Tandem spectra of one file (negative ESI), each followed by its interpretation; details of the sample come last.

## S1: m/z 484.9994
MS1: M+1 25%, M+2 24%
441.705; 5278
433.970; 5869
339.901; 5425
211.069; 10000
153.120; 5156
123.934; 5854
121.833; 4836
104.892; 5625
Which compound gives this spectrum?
Likely inorganic or metal-containing ion. It comes off at 22.2 min. Energy setting: 30.

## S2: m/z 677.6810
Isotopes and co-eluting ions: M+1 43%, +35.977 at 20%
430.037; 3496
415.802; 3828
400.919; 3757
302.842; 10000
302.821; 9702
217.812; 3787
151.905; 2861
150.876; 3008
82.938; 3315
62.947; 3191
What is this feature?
Likely inorganic or metal-containing ion. It comes off at 22.3 min. Energy setting: 30.

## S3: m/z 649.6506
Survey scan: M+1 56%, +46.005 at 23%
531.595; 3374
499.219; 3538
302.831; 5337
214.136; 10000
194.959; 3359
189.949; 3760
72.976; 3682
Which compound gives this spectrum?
Likely inorganic or metal-containing ion. It comes off at 22.3 min. Energy setting: 30.

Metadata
Mass spectrometer: Thermo Q Exactive HF-X Orbitrap
Method: data-dependent MS2, negative mode
Run type: pooled QC
Run details: chromatography: Reversed phase; Thermo Accucore C30 (150 x 2.1mm,2.6um); material: Hep3B Cells
Study: Hep3B PNPLA3 wild type and PNPLA3(I148M) lipidomics
Repository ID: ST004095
